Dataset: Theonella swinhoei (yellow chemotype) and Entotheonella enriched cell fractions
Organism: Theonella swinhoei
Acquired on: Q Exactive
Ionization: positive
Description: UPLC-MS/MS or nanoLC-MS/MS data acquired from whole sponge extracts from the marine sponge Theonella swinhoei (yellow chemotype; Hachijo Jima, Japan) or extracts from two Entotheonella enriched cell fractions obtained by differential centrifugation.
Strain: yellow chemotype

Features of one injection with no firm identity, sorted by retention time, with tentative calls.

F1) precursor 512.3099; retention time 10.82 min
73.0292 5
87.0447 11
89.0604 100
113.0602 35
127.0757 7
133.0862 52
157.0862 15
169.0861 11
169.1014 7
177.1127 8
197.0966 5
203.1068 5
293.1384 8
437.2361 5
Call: Small ions: 169.1014 C13H13+, 113.0602 C6H9O2+, 89.0604 C4H9O2+, 87.0447 C4H7O2+, 73.0292 C3H5O2+. Commonly read as 89.0604 (polyethylene glycol unit), though other structures fit. Formula: undetermined. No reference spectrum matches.

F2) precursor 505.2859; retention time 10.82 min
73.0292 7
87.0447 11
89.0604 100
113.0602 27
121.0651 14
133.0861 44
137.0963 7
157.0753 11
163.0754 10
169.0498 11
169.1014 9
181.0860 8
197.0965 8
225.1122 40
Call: Small ions: 169.1014 C13H13+, 113.0602 C6H9O2+, 89.0604 C4H9O2+, 87.0447 C4H7O2+, 73.0292 C3H5O2+. Commonly read as 89.0604 (polyethylene glycol unit), though other structures fit. Formula candidates: C21H45O13+ 0.46. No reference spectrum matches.

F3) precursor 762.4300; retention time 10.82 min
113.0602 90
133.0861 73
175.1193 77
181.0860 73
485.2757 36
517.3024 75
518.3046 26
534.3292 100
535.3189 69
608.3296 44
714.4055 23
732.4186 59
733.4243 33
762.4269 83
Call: Precursor loses CH2O to 732.4186. Fragments: 535.3189 C32H43N2O5+, 181.0860 C10H13O3+, 175.1193 C6H15N4O2+, 113.0602 C6H9O2+. Tentative composition C38H60N5O11+.

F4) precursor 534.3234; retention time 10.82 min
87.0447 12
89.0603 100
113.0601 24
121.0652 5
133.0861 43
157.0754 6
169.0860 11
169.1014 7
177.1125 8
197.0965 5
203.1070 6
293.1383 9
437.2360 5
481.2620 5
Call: Small ions: 169.1014 C13H13+, 113.0601 C6H9O2+, 89.0603 C4H9O2+, 87.0447 C4H7O2+. Commonly read as 89.0603 (polyethylene glycol unit), though other structures fit. Formula: undetermined. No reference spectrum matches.

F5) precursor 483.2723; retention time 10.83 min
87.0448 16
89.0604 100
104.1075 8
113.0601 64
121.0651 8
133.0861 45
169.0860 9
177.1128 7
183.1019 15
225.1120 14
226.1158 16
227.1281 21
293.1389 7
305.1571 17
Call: Small ions: 113.0601 C6H9O2+, 104.1075 C5H14NO+, 89.0604 C4H9O2+, 87.0448 C4H7O2+. Commonly read as 89.0604 (polyethylene glycol unit), though other structures fit. Formula candidates: C24H39N2O8+ 0.14. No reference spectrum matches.

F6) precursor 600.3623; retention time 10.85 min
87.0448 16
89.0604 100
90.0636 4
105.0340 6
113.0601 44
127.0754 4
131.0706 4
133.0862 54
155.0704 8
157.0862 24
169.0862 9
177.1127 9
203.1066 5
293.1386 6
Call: Small ions: 113.0601 C6H9O2+, 89.0604 C4H9O2+, 87.0448 C4H7O2+. Commonly read as 89.0604 (polyethylene glycol unit), though other structures fit. Formula candidates: C27H54NO13+ 0.14. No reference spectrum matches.

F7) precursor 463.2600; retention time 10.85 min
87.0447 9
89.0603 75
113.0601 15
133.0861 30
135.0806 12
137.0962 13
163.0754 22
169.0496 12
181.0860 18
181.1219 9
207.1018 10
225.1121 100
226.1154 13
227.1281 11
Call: Small ions: 113.0601 C6H9O2+, 89.0603 C4H9O2+, 87.0447 C4H7O2+. Commonly read as 89.0603 (polyethylene glycol unit), though other structures fit. Formula: undetermined. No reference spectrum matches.

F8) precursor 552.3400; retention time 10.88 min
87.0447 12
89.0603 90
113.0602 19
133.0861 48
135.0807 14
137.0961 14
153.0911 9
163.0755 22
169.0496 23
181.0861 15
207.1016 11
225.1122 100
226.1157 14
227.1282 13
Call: Small ions: 113.0602 C6H9O2+, 89.0603 C4H9O2+, 87.0447 C4H7O2+. Commonly read as 89.0603 (polyethylene glycol unit), though other structures fit. Formula candidates: C26H50NO11+ 0.50. Top candidate: [M+NH4]+ of C26H46O11. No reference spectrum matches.

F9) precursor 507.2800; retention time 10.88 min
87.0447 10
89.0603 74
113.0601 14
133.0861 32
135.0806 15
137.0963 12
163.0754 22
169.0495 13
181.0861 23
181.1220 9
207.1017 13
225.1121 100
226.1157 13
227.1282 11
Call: Formula candidates: C24H43O11+ 0.84. Top candidate: [M+H]+ of C24H42O11. Under C24H43O11+: assigned ions: 225.1121 C12H17O4+, 181.0861 C10H13O3+, 163.0754 C10H11O2+, 89.0603 C4H9O2+. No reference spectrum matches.

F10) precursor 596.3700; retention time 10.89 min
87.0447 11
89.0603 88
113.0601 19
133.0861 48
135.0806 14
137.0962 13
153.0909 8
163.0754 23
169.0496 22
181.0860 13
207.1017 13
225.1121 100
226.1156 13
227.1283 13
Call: Small ions: 113.0601 C6H9O2+, 89.0603 C4H9O2+, 87.0447 C4H7O2+. Commonly read as 89.0603 (polyethylene glycol unit), though other structures fit. Formula: undetermined. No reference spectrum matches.

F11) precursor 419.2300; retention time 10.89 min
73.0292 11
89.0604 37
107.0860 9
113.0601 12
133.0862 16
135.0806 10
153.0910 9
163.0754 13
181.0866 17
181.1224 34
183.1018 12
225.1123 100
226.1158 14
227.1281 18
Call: Small ions: 113.0601 C6H9O2+, 107.0860 C8H11+, 89.0604 C4H9O2+, 73.0292 C3H5O2+. Commonly read as 89.0604 (polyethylene glycol unit), though other structures fit. Formula candidates: C20H35O9+ 0.17; C21H31N4O5+ 0.17. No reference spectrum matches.

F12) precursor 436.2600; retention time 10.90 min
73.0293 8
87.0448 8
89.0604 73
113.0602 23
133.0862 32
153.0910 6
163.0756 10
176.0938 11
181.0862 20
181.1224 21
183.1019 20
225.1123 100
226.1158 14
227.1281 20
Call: Small ions: 113.0602 C6H9O2+, 89.0604 C4H9O2+, 87.0448 C4H7O2+, 73.0293 C3H5O2+. Commonly read as 89.0604 (polyethylene glycol unit), though other structures fit. Formula: undetermined. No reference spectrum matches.

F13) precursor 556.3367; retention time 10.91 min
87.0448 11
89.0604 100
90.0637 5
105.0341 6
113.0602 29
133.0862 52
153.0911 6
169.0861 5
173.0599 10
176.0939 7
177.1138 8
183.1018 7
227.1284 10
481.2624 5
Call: Small ions: 113.0602 C6H9O2+, 89.0604 C4H9O2+, 87.0448 C4H7O2+. Commonly read as 89.0604 (polyethylene glycol unit), though other structures fit. Formula: undetermined. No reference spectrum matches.

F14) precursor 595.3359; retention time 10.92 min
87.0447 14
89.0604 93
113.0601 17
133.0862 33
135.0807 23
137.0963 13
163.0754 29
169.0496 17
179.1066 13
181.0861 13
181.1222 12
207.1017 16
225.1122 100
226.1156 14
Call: Tentative composition C28H51O13+. Another ion of the same compound would help confirm this.

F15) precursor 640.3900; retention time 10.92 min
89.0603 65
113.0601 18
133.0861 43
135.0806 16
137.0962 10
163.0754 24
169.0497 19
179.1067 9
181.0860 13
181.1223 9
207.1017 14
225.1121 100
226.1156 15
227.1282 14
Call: Small ions: 113.0601 C6H9O2+, 89.0603 C4H9O2+. Commonly read as 89.0603 (polyethylene glycol unit), though other structures fit. Formula candidates: C30H58NO13+ 0.51. Top candidate: [M+NH4]+ of C30H54O13. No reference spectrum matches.

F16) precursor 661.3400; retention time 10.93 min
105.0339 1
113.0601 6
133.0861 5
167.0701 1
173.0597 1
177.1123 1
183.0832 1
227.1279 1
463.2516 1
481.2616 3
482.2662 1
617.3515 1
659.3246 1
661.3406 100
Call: Precursor loses CO2 to 617.3515. Small ions: 113.0601 C6H9O2+. Formula: undetermined. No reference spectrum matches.

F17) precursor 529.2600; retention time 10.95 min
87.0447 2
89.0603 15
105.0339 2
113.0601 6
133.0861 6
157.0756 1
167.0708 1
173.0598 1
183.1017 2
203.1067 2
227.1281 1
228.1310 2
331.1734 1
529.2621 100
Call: Small ions: 113.0601 C6H9O2+, 89.0603 C4H9O2+, 87.0447 C4H7O2+. Commonly read as 89.0603 (polyethylene glycol unit), though other structures fit. Formula: undetermined. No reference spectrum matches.

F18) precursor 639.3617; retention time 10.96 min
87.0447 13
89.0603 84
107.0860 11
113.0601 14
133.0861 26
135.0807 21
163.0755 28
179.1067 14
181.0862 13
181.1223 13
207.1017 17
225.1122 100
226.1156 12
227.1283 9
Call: Small ions: 113.0601 C6H9O2+, 107.0860 C8H11+, 89.0603 C4H9O2+, 87.0447 C4H7O2+. Commonly read as 89.0603 (polyethylene glycol unit), though other structures fit. Formula candidates: C30H55O14+ 0.23. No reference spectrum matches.

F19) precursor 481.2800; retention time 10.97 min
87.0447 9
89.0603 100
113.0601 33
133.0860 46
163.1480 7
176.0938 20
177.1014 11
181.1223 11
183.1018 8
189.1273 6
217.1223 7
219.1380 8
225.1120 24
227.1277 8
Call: Small ions: 163.1480 C12H19+, 89.0603 C4H9O2+, 87.0447 C4H7O2+. Commonly read as 89.0603 (polyethylene glycol unit), though other structures fit. Formula candidates: C26H41O8+ 0.76. Top candidate: [M+H]+ of C26H40O8. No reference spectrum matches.

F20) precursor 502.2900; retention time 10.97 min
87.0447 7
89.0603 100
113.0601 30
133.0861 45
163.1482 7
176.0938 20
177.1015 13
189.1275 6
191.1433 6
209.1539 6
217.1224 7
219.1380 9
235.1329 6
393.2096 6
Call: Small ions: 163.1482 C12H19+, 113.0601 C6H9O2+, 89.0603 C4H9O2+, 87.0447 C4H7O2+. Commonly read as 89.0603 (polyethylene glycol unit), though other structures fit. Formula: undetermined. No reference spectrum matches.

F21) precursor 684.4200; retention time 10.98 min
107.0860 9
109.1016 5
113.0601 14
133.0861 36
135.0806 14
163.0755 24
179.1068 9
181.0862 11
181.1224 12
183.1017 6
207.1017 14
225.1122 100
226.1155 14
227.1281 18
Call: Small ions: 113.0601 C6H9O2+, 109.1016 C8H13+, 107.0860 C8H11+. Formula: undetermined. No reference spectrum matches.

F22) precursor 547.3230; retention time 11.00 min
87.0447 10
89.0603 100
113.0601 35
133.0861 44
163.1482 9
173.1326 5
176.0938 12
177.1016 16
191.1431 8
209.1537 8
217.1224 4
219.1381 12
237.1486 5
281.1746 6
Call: Small ions: 163.1482 C12H19+, 113.0601 C6H9O2+, 89.0603 C4H9O2+, 87.0447 C4H7O2+. Commonly read as 89.0603 (polyethylene glycol unit), though other structures fit. Formula: undetermined. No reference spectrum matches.

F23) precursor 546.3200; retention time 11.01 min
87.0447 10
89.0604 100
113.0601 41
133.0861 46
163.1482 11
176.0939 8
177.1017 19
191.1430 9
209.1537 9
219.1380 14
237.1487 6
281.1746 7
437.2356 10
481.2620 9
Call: Small ions: 163.1482 C12H19+, 113.0601 C6H9O2+, 89.0604 C4H9O2+, 87.0447 C4H7O2+. Commonly read as 89.0604 (polyethylene glycol unit), though other structures fit. Formula: undetermined. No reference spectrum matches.

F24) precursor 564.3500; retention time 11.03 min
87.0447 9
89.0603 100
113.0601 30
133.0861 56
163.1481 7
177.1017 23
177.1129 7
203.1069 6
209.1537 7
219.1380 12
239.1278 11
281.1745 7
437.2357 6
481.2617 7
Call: Small ions: 163.1481 C12H19+, 113.0601 C6H9O2+, 89.0603 C4H9O2+, 87.0447 C4H7O2+. Commonly read as 89.0603 (polyethylene glycol unit), though other structures fit. Formula: undetermined. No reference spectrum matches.

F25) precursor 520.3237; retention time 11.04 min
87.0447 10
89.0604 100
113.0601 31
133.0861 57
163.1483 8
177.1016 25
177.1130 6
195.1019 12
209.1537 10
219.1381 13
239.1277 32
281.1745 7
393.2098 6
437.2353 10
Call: Small ions: 163.1483 C12H19+, 113.0601 C6H9O2+, 89.0604 C4H9O2+, 87.0447 C4H7O2+. Commonly read as 89.0604 (polyethylene glycol unit), though other structures fit. Formula: undetermined. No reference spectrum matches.

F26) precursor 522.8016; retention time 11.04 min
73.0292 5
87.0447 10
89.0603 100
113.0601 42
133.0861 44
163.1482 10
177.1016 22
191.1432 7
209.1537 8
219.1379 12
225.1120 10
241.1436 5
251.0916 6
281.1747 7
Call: Small ions: 163.1482 C12H19+, 113.0601 C6H9O2+, 89.0603 C4H9O2+, 87.0447 C4H7O2+. Commonly read as 89.0603 (polyethylene glycol unit), though other structures fit. Formula: undetermined. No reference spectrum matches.

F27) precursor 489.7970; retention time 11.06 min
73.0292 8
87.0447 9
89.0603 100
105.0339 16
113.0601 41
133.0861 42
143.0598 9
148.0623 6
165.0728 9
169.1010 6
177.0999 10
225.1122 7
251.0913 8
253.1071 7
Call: Small ions: 169.1010 C13H13+, 113.0601 C6H9O2+, 89.0603 C4H9O2+, 87.0447 C4H7O2+, 73.0292 C3H5O2+. Commonly read as 89.0603 (polyethylene glycol unit), though other structures fit. Formula: undetermined. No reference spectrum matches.

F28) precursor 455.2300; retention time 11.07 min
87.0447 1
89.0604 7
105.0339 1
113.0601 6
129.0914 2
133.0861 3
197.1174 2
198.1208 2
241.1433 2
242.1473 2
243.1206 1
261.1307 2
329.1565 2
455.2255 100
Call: Small ions: 113.0601 C6H9O2+, 89.0604 C4H9O2+, 87.0447 C4H7O2+. Commonly read as 89.0604 (polyethylene glycol unit), though other structures fit. Formula: undetermined. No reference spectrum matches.

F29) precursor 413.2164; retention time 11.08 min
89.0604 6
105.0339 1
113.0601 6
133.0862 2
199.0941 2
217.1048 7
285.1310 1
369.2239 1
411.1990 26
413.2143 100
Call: Small ions: 113.0601 C6H9O2+, 89.0604 C4H9O2+. Commonly read as 89.0604 (polyethylene glycol unit), though other structures fit. Formula: undetermined. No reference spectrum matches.
